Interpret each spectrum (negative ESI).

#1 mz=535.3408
125.0973	24	C8H13O-
255.2332	26	C16H31O2-
499.3644	100	C28H51O7-
-> Best ion formula, uncertain: C28H52ClO7-.

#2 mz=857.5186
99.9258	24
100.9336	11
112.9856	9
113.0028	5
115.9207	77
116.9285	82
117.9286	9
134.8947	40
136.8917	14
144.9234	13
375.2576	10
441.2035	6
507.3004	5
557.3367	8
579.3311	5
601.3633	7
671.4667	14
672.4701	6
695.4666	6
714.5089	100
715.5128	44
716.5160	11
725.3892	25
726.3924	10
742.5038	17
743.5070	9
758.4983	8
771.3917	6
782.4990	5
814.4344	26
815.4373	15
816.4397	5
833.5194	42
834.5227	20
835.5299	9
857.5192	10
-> The ion is C45H78O13P-. A better scan would help confirm this. Some main peaks are unassigned, so the spectrum may be mixed.

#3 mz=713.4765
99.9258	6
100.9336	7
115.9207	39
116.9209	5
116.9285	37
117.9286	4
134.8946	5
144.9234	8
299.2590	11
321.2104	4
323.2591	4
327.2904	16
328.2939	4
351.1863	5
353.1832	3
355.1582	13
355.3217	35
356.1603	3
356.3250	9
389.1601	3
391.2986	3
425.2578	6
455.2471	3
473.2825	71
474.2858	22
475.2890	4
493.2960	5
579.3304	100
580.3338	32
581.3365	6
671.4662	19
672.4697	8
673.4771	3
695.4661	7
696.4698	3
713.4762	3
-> Best ion formula, uncertain: C39H70O9P-. A better scan would help confirm this. Some main peaks are unassigned, so the spectrum may be mixed.

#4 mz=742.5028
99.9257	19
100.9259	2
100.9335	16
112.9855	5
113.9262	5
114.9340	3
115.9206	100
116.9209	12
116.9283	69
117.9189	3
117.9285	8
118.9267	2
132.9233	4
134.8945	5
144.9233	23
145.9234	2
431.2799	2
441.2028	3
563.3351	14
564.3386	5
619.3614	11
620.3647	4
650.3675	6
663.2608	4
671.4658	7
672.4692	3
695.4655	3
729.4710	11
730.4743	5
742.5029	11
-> Best ion formula, uncertain: C40H73NO9P-. A better scan would help confirm this. Some main peaks are unassigned, so the spectrum may be mixed.

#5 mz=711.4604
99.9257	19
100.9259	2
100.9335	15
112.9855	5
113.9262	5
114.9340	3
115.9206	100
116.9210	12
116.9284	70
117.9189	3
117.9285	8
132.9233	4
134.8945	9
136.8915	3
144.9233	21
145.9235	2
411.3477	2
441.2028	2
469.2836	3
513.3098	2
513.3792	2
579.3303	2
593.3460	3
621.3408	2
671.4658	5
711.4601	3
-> The ion is C39H68O9P-. A better scan would help confirm this. Some main peaks are unassigned, so the spectrum may be mixed.

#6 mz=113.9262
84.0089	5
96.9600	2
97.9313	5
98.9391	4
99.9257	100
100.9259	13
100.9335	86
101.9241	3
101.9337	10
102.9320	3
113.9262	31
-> Likely inorganic or metal-containing ion.

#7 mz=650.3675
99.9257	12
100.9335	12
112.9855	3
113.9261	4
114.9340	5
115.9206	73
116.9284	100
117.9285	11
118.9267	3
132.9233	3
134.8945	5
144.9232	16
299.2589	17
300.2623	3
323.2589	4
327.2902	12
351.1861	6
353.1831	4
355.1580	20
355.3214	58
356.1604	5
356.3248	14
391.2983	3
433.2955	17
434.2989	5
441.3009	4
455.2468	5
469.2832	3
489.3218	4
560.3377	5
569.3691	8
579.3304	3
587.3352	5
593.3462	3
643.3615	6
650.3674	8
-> The ion is C31H57NO11P-. A better scan would help confirm this. Some main peaks are unassigned, so the spectrum may be mixed.

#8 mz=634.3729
78.9589	5	O3P-
152.9958	3
168.0062	2
171.1025	100	C9H15O3-
255.2329	31	C16H31O2-
283.2642	5	C18H35O2-
480.2699	3
634.3732	90	precursor
-> Ion C31H57NO10P-, likely [M-H]- of C31H58NO10P; structure open.
Possible structures for C31H58NO10P [M-H]- (probability): CCCCCCCCCCCCCCCC(=O)OCC(COP(=O)(O)OCCNC=O)OC(=O)CCCCCCCC=O (in silico), p=0.10 | not listed, p=0.90

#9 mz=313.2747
265.2537	7	C18H33O-
267.2694	41	C18H35O-
313.2751	100	precursor
-> The ion is C19H37O3-.

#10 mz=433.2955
59.0135	2	C2H3O2-
60.9929	1	CHO3-
78.9590	24
95.0503	3	C6H7O-
96.9698	2
108.0215	1
111.0451	2	C6H7O2-
123.0453	3	C7H7O2-
152.9958	29
171.0066	1
301.2541	2	C21H33O-
313.2534	1	C22H33O-
315.2689	2	C22H35O-
327.2690	5	C23H35O-
328.2408	4	C22H32O2-•
329.2849	2	C23H37O-
341.2853	1	C24H37O-
343.2615	3
343.2999	9	C24H39O-
353.2849	14	C25H37O-
369.2782	1
371.2954	29	C25H39O2-
397.3318	2
433.2949	100	precursor
-> Best ion formula, uncertain: C26H41O5-. This ion alone may not settle the call.

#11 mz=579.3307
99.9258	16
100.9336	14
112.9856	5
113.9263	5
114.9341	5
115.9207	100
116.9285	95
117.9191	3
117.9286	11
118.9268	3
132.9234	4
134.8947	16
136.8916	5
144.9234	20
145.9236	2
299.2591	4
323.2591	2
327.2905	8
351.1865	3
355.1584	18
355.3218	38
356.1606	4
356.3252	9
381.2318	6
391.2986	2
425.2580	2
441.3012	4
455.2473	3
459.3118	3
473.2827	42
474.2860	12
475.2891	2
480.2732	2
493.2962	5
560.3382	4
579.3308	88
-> The ion is C28H52O10P-. A better scan would help confirm this. Some main peaks are unassigned, so the spectrum may be mixed.

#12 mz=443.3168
59.0135	18	C2H3O2-
255.2330	13	C16H31O2-
443.3168	100	precursor
-> Best ion formula, uncertain: C28H43O4-. This ion alone may not settle the call.

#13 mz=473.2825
205.1595	1	C14H21O-
457.2498	1
473.2830	100	precursor
-> Ion C28H42O4P-, likely [M-H]- of C28H43O4P; structure open. A better scan would help confirm this.
Possible structures for C28H43O4P [M-H]- (probability): CC(C)(C)c1cc(-c2cc(C(C)(C)C)cc(C(C)(C)C)c2OP(O)O)c(O)c(C(C)(C)C)c1, p=0.12 | bis(3,5-ditert-butyl-4-hydroxyphenyl)phosphinic acid, CC(C)(C)c1cc(P(=O)(O)c2cc(C(C)(C)C)c(O)c(C(C)(C)C)c2)cc(C(C)(C)C)c1O, p=0.10 | bis(3,5-ditert-butylphenyl) hydrogen phosphate, CC(C)(C)c1cc(OP(=O)(O)Oc2cc(C(C)(C)C)cc(C(C)(C)C)c2)cc(C(C)(C)C)c1, p=0.03 | CC(C)(C)c1cc(-c2cc(C(C)(C)C)c(OP(O)O)c(C(C)(C)C)c2)cc(C(C)(C)C)c1O (in silico), p=0.03 | not listed, p=0.72

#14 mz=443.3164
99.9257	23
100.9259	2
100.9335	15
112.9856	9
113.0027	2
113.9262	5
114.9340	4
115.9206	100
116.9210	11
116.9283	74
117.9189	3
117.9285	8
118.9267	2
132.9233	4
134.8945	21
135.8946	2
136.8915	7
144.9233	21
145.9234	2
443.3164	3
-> Best ion formula, uncertain: C28H43O4-. This ion alone may not settle the call. Some main peaks are unassigned, so the spectrum may be mixed.

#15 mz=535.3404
78.9589	43	CClO2-
125.0973	84	C8H13O-
255.2330	57	C16H31O2-
499.3637	100	C28H51O7-
-> Best ion formula, uncertain: C28H52ClO7-.

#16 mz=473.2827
205.1599	1	C14H21O-
457.2511	1	C27H38O4P-
473.2834	100	precursor
-> Ion C28H42O4P-, likely [M-H]- of C28H43O4P; structure open. A better scan would help confirm this.
Possible structures for C28H43O4P [M-H]- (probability): CC(C)(C)c1cc(-c2cc(C(C)(C)C)cc(C(C)(C)C)c2OP(O)O)c(O)c(C(C)(C)C)c1, p=0.12 | bis(3,5-ditert-butyl-4-hydroxyphenyl)phosphinic acid, CC(C)(C)c1cc(P(=O)(O)c2cc(C(C)(C)C)c(O)c(C(C)(C)C)c2)cc(C(C)(C)C)c1O, p=0.10 | bis(3,5-ditert-butylphenyl) hydrogen phosphate, CC(C)(C)c1cc(OP(=O)(O)Oc2cc(C(C)(C)C)cc(C(C)(C)C)c2)cc(C(C)(C)C)c1, p=0.03 | CC(C)(C)c1cc(-c2cc(C(C)(C)C)c(OP(O)O)c(C(C)(C)C)c2)cc(C(C)(C)C)c1O (in silico), p=0.03 | not listed, p=0.72
